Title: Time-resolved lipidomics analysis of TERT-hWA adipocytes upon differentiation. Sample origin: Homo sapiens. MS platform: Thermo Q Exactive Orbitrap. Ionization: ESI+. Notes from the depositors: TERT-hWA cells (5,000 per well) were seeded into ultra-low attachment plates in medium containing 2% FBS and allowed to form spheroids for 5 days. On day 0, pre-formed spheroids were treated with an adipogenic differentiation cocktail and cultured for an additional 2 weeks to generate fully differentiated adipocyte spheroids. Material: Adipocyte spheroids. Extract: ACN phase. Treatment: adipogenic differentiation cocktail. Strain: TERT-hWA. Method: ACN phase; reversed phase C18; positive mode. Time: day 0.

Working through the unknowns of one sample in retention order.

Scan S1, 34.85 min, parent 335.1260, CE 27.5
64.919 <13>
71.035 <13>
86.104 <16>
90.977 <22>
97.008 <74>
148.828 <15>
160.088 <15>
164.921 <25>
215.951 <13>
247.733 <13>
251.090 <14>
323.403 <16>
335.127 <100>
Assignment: The ion is C19H20NaO4+. This ion alone may not settle the call. Some main peaks are unassigned, so the spectrum may be mixed.

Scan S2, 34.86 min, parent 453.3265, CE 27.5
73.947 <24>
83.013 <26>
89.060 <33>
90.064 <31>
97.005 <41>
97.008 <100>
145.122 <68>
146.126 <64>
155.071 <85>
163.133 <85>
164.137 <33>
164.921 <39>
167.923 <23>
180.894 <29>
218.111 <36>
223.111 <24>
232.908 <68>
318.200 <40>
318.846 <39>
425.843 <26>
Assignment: The ion is C22H46NO8+. What was isolated is the M+1 isotope of that ion.

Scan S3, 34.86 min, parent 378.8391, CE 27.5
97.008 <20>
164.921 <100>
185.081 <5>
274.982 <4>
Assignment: Likely inorganic or metal-containing ion. This scan alone may not settle the call. (p = 0.78)

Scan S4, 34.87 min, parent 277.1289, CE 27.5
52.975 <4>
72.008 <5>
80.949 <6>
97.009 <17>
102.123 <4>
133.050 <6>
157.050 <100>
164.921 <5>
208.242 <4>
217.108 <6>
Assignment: [M+H]+ of C12H20O7, probably Triethyl citrate, CCOC(=O)CC(O)(CC(=O)OCC)C(=O)OCC. Likely class: Carboxylic acids and derivatives. This scan alone may not settle the call. (p = 0.82).
Chance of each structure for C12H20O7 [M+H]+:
- Triethyl citrate, CCOC(=O)CC(O)(CC(=O)OCC)C(=O)OCC, p=82%
- none of these, p=18%

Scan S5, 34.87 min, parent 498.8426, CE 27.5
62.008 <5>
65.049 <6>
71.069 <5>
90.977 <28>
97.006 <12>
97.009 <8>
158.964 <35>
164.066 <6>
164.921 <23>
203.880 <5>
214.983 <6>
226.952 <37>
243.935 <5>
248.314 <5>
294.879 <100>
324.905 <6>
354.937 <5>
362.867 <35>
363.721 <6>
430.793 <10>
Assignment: Likely inorganic or metal-containing ion. (p = 0.80) The spectrum may be mixed.

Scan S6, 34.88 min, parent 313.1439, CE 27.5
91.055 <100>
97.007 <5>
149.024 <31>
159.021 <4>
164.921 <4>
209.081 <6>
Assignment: Likely Benzyl butyl phthalate, CCCCOC(=O)c1ccccc1C(=O)OCc1ccccc1 or a close isomer (C19H20O4, [M+H]+). Likely class: Benzene and substituted derivatives. (p = 0.83).
Chance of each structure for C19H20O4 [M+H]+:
- Benzyl butyl phthalate, CCCCOC(=O)c1ccccc1C(=O)OCc1ccccc1, p=83%
- none of these, p=17%

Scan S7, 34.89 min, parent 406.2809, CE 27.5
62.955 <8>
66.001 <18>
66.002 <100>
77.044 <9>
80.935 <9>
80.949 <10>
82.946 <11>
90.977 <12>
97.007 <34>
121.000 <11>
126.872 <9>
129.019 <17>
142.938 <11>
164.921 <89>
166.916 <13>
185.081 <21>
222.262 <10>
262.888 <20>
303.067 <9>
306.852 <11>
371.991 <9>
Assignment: Tentative composition C20H40NO7+. The call may need more than this one scan. Some main peaks are unassigned, so the spectrum may be mixed.

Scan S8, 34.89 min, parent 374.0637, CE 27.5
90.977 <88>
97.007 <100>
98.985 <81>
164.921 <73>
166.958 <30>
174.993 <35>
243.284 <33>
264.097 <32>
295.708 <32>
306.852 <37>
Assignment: Likely inorganic or metal-containing ion. (p = 0.80)

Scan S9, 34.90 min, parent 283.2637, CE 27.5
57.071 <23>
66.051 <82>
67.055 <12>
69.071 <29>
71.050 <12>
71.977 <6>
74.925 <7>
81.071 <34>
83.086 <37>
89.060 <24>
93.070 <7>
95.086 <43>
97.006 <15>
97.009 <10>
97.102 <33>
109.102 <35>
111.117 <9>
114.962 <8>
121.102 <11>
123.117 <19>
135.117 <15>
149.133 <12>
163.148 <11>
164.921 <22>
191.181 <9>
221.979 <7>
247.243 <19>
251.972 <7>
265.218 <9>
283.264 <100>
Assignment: Neutral losses: 2 H2O to 247.243. C18H35O2+; most likely C18H34O2 as [M+H]+. No structure assigned. (p = 0.78)

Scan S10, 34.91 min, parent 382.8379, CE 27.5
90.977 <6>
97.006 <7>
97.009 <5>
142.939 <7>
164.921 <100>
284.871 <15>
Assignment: Likely inorganic or metal-containing ion. (p = 0.80)

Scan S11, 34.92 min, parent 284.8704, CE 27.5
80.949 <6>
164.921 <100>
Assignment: Likely inorganic or metal-containing ion. (p = 0.80)

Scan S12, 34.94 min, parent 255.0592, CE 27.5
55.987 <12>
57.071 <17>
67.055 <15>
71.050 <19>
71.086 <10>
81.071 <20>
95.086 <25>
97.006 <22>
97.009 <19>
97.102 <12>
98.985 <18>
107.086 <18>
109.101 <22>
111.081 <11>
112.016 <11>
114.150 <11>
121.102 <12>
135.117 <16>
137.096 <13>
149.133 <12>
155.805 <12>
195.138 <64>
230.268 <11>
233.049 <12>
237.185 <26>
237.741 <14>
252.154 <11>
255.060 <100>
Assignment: No confident match or formula.

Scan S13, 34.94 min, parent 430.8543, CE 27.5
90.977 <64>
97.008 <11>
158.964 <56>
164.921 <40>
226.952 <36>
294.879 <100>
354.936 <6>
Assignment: Likely inorganic or metal-containing ion. (p = 0.80) The spectrum may be mixed.

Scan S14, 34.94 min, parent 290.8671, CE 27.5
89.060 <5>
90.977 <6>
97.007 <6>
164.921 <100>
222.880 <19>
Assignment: Likely inorganic or metal-containing ion. (p = 0.80)

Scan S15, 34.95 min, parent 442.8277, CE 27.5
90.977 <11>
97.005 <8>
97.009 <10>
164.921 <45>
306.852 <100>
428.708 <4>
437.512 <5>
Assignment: Likely inorganic or metal-containing ion. (p = 0.80)

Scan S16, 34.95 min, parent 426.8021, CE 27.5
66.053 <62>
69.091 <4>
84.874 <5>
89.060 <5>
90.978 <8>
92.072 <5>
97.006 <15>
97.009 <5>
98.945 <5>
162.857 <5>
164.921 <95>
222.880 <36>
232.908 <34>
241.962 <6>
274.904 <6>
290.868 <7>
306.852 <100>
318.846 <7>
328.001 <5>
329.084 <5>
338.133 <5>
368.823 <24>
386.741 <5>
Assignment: Likely inorganic or metal-containing ion. (p = 0.80) The spectrum may be mixed.
